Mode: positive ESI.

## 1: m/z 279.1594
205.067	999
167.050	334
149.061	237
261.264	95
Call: Likely formula C16H22O4 ([M+H]+, ion C16H23O4+). Much of the strong signal is not assigned to this ion. Retention 32.3 min.

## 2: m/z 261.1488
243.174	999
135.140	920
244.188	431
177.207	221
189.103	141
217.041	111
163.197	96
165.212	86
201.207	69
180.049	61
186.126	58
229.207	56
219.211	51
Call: Composition C16H21O3+; not identified further. This scan alone may not settle the call. Much of the strong signal is not assigned to this ion. Retention 32.3 min.

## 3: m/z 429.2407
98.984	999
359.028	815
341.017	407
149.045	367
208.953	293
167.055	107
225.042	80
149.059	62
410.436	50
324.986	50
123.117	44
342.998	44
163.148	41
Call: Reads as siloxane background ion. Retention 32.4 min.

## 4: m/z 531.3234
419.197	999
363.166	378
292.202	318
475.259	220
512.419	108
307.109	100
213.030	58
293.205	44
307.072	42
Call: Tentative composition C31H48O5P+. Retention 32.6 min.
Peaks: m/z 213.030 C9H10O4P+; m/z 307.072 C15H16O5P+; m/z 307.109 C16H20O4P+; m/z 419.197 C23H32O5P+; m/z 475.259 C27H40O5P+

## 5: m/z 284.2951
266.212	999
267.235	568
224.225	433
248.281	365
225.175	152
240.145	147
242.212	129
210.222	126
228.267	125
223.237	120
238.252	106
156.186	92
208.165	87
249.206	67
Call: Tentative composition C18H38NO+. Retention 32.7 min.

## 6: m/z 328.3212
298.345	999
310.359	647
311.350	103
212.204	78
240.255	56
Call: Composition C20H42NO2+; not identified further. This scan alone may not settle the call. Retention 32.7 min.

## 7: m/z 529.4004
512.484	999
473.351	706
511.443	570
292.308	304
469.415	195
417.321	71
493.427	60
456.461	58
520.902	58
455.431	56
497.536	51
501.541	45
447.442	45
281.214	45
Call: Tentative composition C32H53N2O4+. This scan alone may not settle the call. Retention 32.8 min.

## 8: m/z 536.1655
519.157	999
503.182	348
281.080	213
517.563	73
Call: Reads as siloxane background ion. This scan alone may not settle the call. Retention 32.9 min.

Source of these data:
Source: Homo sapiens
MS platform: LTQ Orbitrap Velos
Method: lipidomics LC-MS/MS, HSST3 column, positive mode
Material: primary lung fibroblasts
Treatment: mock infection (control)
Time: 36 h
Dataset: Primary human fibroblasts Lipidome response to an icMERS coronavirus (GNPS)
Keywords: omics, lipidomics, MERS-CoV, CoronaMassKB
